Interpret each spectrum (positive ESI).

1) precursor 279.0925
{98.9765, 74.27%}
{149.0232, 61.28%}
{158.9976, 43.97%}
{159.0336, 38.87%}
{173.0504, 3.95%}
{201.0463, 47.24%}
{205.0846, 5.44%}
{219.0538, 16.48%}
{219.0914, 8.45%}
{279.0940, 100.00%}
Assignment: The ion is C18H16OP+. Much of the strong signal is not assigned to this ion. Elutes at 469 s.

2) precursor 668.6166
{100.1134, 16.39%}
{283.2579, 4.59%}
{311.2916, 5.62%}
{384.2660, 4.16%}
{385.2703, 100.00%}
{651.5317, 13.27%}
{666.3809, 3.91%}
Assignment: Ion formula probably C41H82NO5+. This scan alone may not settle the call. Elutes at 474 s.

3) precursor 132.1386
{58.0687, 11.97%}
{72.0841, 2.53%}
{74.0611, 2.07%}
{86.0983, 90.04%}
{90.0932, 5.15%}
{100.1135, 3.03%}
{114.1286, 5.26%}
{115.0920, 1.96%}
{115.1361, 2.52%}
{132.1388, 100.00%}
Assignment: Ion formula probably C7H18NO+. This scan alone may not settle the call. Much of the strong signal is not assigned to this ion. Elutes at 479 s.

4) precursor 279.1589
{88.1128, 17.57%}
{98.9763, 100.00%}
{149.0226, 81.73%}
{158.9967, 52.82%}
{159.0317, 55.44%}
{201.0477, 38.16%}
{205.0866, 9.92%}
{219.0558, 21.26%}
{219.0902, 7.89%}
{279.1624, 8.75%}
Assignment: Reads as calcium adduct ion (CaC10H27N2O4+). Elutes at 479 s.

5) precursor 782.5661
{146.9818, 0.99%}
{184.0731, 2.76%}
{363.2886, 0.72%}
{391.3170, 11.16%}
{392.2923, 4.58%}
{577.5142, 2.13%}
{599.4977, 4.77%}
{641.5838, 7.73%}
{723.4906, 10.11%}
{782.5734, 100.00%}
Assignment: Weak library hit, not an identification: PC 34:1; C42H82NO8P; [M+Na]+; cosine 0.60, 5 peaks. Elutes at 481 s.

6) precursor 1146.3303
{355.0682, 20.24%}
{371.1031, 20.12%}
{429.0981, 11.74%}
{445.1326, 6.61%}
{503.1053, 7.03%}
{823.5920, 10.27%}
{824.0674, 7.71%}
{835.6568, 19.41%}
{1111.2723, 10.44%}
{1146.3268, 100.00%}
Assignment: Reads as siloxane background ion. This scan alone may not settle the call. Elutes at 483 s.

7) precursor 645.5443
{171.1162, 0.99%}
{203.1788, 2.95%} [C15H23+]
{245.2267, 0.99%}
{259.2389, 1.35%}
{269.2260, 5.99%} [C20H29+]
{287.2376, 13.11%} [C20H31O+]
{341.3050, 26.32%} [C21H41O3+]
{361.2726, 3.92%} [C23H37O3+]
{627.5343, 8.46%} [C41H71O4+ loss of H2O]
{645.5441, 100.00%} [C41H73O5+ (precursor)]
Assignment: Ion formula probably C41H73O5+. Elutes at 484 s.

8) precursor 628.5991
{250.2556, 2.17%}
{262.2527, 27.15%} [C18H32N+]
{264.2678, 3.64%} [C18H34N+]
{280.2661, 3.33%}
{411.3460, 5.01%}
{439.3675, 1.81%}
{467.4146, 1.97%}
{598.5929, 2.41%} [C41H76NO+ loss of CH2O]
{610.5854, 7.31%}
{628.6000, 100.00%} [C42H78NO2+ (precursor)]
Assignment: Ion formula probably C42H78NO2+. This ion alone may not settle the call. Elutes at 487 s.

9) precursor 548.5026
{107.0494, 18.73%} [C7H7O+]
{149.0594, 41.04%} [C9H9O2+]
{163.1111, 7.76%} [C11H15O+]
{167.0700, 19.32%} [C9H11O3+]
{205.1232, 4.14%} [C13H17O2+]
{219.1726, 3.81%}
{419.3518, 85.55%} [C27H47O3+ loss of C8H19N]
{475.4153, 100.00%} [C31H55O3+ loss of C4H11N]
{531.4753, 15.20%} [C35H63O3+ loss of NH3]
{548.5038, 77.78%} [C35H66NO3+ (precursor)]
Assignment: Likely Irganox 1076, CCCCCCCCCCCCCCCCCCOC(=O)CCc1cc(C(C)(C)C)c(O)c(C(C)(C)C)c1 or a close isomer (C35H62O3, [M+NH4]+). Likely class: Fatty Acyls. Elutes at 489 s.
Chance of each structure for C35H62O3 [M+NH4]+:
Irganox 1076, CCCCCCCCCCCCCCCCCCOC(=O)CCc1cc(C(C)(C)C)c(O)c(C(C)(C)C)c1 39%
octadecyl 3-(2,3-ditert-butyl-4-hydroxyphenyl)propanoate, CCCCCCCCCCCCCCCCCCOC(=O)CCc1ccc(O)c(C(C)(C)C)c1C(C)(C)C 3%
something else 58%

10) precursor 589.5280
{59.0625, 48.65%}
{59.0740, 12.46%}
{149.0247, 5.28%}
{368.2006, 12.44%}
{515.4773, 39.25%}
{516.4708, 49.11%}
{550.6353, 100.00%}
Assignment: Ion formula probably C37H69N2O3+. This ion alone may not settle the call. Elutes at 492 s.

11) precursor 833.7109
{125.0005, 0.57%}
{184.0730, 25.73%} [C5H15NO4P+]
{734.5912, 0.56%}
{746.6073, 0.58%}
{774.5199, 0.53%}
{775.6262, 0.51%}
{831.0224, 0.55%}
{831.0626, 0.59%}
{833.7080, 100.00%} [C47H98N2O7P+ (precursor)]
Assignment: A weak lead: PC O-39:1, C47H94NO7P, [M+NH4]+. This scan alone may not settle the call. Elutes at 492 s.

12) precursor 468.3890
{89.0635, 4.03%}
{133.0874, 8.44%}
{177.1125, 1.71%}
{239.1538, 5.33%}
{283.1754, 48.12%} [C12H27O7+ loss of C12H27N]
{451.3046, 2.73%}
{451.3648, 14.84%} [C24H51O7+ loss of NH3]
{451.4485, 1.95%}
{451.5048, 1.17%}
{468.3890, 100.00%} [C24H54NO7+ (precursor)]
Assignment: Ion formula probably C24H54NO7+. This spectrum alone may not be enough to confirm it. Elutes at 494 s.
Chance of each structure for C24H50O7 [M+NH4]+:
CCCCCCCCCCOCC(C)OCC(C)OCCOCCOCCOCCO (in silico) 11%
something else 89%

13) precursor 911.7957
{264.2709, 12.08%}
{492.3746, 7.42%}
{493.3726, 10.38%} [C26H53O8+]
{614.6205, 10.00%} [C42H80NO+]
{632.6331, 37.52%} [C42H82NO2+]
{782.5607, 6.45%}
{794.6857, 100.00%} [C48H92NO7+ loss of C6H15NO]
{812.6999, 48.51%} [C48H94NO8+ loss of C6H13N]
{851.6417, 5.15%}
{911.7979, 57.71%} [C54H107N2O8+ (precursor)]
Assignment: A weak lead: HexCer 48:2;O2, C54H103NO8, [M+NH4]+. Elutes at 501 s.

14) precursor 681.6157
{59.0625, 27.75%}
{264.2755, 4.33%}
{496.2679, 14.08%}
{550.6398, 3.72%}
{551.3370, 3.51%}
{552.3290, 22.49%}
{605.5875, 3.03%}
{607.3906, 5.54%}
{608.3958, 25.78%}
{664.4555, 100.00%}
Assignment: Ion formula probably C41H81N2O5+. This ion alone may not settle the call. Elutes at 508 s.

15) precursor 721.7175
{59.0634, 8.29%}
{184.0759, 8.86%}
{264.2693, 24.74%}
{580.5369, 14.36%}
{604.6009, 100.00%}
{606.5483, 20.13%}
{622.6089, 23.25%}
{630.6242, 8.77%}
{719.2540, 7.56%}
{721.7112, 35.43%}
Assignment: Formula candidates: C46H93N2O3+ (score 0.17, explains 40%). Elutes at 508 s.

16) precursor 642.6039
{313.2723, 1.72%}
{341.3042, 16.66%} [C21H41O3+]
{369.3362, 2.14%}
{607.5625, 100.00%} [C39H75O4+ loss of H2O + NH3]
{625.5702, 2.46%}
{642.6012, 14.26%} [C39H80NO5+ (precursor)]
Assignment: Ion formula probably C39H80NO5+. Elutes at 531 s.

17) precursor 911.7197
{184.0729, 5.05%} [C5H15NO4P+]
{726.5463, 24.18%} [C41H77NO7P+ loss of C11H23NO]
{810.6032, 12.77%} [C46H85NO8P+ loss of C6H15N]
{826.5724, 4.85%}
{829.5607, 9.07%}
{851.5110, 4.64%}
{853.7059, 5.21%} [C51H98O7P+ loss of CH2N2O]
{893.5727, 4.57%}
{894.7057, 3.90%}
{911.7198, 100.00%} [C52H100N2O8P+ (precursor)]
Assignment: Ion C52H100N2O8P+, likely [M+NH4]+ of C52H96NO8P; structure open. Elutes at 539 s.

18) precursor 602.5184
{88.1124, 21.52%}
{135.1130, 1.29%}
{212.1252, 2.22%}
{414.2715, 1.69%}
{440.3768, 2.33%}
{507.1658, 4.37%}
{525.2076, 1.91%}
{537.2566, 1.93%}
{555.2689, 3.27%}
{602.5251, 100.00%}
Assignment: Low-mass fragments fit 135.1130 C5H15N2O2+, 88.1124 C5H14N+. Elutes at 542 s.

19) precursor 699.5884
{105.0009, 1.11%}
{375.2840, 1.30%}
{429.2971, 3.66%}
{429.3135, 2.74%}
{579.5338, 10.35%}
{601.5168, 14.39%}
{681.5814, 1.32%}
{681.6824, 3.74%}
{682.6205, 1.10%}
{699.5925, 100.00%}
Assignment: Reads as inorganic or metal-containing ion. Elutes at 543 s.

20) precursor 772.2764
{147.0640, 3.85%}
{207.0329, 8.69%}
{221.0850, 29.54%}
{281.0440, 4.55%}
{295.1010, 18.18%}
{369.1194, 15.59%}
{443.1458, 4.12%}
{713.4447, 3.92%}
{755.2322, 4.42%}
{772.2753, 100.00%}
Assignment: Reads as siloxane background ion. Elutes at 543 s.

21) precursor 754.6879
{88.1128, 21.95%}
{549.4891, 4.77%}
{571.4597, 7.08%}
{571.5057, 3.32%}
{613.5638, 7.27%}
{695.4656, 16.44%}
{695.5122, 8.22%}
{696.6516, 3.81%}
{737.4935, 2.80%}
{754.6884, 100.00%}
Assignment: The ion is C46H92NO6+. This scan alone may not settle the call. Elutes at 547 s.

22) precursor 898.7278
{184.0725, 3.18%} [C9H12O4+•]
{293.2257, 1.02%} [C22H29+]
{311.2360, 1.71%} [C22H31O+]
{385.2723, 4.06%} [C25H37O3+]
{479.4297, 1.19%}
{553.4590, 21.17%} [C37H61O3+]
{811.6063, 2.25%}
{863.6877, 5.20%} [C59H91O4+ loss of H2O + NH3]
{881.6967, 13.33%} [C59H93O5+ loss of NH3]
{898.7258, 100.00%} [C59H96NO5+ (precursor)]
Assignment: Ion formula probably C59H96NO5+. Elutes at 558 s.

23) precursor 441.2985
{182.0611, 4.32%}
{197.0816, 35.99%} [C10H13O4+]
{207.1082, 5.52%}
{231.1024, 17.50%} [C14H15O3+]
{241.1988, 3.97%}
{263.1341, 4.15%}
{331.1926, 5.82%}
{395.2899, 14.62%}
{423.2892, 7.90%} [C28H39O3+ loss of H2O]
{441.2980, 100.00%} [C28H41O4+ (precursor)]
Assignment: Ion formula probably C28H41O4+. Elutes at 568 s.

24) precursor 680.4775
{383.1416, 1.78%}
{439.2116, 3.86%}
{495.2640, 23.82%} [C30H40O4P+ loss of C12H27N]
{512.2401, 1.27%}
{551.3289, 21.75%} [C34H48O4P+ loss of C8H19N]
{607.3909, 29.44%} [C38H56O4P+ loss of C4H11N]
{663.4557, 100.00%} [C42H64O4P+ loss of NH3]
{680.4777, 14.45%} [C42H67NO4P+ (precursor)]
Assignment: Likely Tris(2,4-di-tert-butylphenyl)phosphate, CC(C)(C)c1ccc(OP(=O)(Oc2ccc(C(C)(C)C)cc2C(C)(C)C)Oc2ccc(C(C)(C)C)cc2C(C)(C)C)c(C(C)(C)C)c1 or a close isomer (C42H63O4P, [M+NH4]+). Elutes at 573 s.
Chance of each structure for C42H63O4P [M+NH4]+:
Tris(2,4-di-tert-butylphenyl)phosphate, CC(C)(C)c1ccc(OP(=O)(Oc2ccc(C(C)(C)C)cc2C(C)(C)C)Oc2ccc(C(C)(C)C)cc2C(C)(C)C)c(C(C)(C)C)c1 36%
tris(3,5-ditert-butylphenyl) phosphate, CC(C)(C)c1cc(OP(=O)(Oc2cc(C(C)(C)C)cc(C(C)(C)C)c2)Oc2cc(C(C)(C)C)cc(C(C)(C)C)c2)cc(C(C)(C)C)c1 4%
something else 60%

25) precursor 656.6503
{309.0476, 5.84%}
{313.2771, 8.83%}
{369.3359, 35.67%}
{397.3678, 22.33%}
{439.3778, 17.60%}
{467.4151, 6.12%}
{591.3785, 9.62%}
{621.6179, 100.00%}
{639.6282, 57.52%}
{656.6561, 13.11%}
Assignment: Formula candidates: C41H86NO4+ (score 0.08, explains 38%). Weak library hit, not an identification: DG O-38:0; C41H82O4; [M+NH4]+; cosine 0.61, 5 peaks. Elutes at 576 s.

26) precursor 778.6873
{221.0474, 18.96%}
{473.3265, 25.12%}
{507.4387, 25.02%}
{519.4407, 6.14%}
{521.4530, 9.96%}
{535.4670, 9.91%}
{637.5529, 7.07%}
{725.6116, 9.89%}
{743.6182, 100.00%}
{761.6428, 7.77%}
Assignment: Ion formula probably C48H92NO6+. This scan alone may not settle the call. Elutes at 579 s.

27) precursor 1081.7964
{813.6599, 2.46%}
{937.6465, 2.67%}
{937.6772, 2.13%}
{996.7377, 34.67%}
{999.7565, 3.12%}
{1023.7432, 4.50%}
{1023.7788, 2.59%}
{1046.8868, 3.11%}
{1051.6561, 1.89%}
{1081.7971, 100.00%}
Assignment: Ion formula probably C71H105N2O6+. This ion alone may not settle the call. Elutes at 583 s.

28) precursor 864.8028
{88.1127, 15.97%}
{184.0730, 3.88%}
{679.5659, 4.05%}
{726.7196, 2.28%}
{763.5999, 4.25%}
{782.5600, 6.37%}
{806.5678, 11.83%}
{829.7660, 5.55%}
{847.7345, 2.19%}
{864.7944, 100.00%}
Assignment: Losses from the precursor: H2O + NH3 to 829.7660. Low-mass fragments fit 88.1127 C5H14N+. Elutes at 604 s.

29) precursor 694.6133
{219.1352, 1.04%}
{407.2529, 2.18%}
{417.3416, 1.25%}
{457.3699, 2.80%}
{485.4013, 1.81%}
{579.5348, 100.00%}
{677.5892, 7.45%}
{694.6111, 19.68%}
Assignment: Formula candidates: C46H80NO3+ (score 0.79, explains 81%). The first would be C46H76O3 as [M+NH4]+. Elutes at 606 s.

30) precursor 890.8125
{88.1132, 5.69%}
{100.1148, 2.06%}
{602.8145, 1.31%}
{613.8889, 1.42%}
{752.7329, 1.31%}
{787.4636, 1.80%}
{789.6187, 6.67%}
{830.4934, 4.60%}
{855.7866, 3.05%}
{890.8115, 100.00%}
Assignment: Ion formula probably C56H108NO6+. This scan alone may not settle the call. Elutes at 610 s.

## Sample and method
Source: Mus musculus
Sample: genotype: db/m; health: control; enos background: +/+; material: retina
Study: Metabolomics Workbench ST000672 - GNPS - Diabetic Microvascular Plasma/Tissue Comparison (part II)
Tags: Metabolomics Workbench, ST000672, MS analysis
Accession: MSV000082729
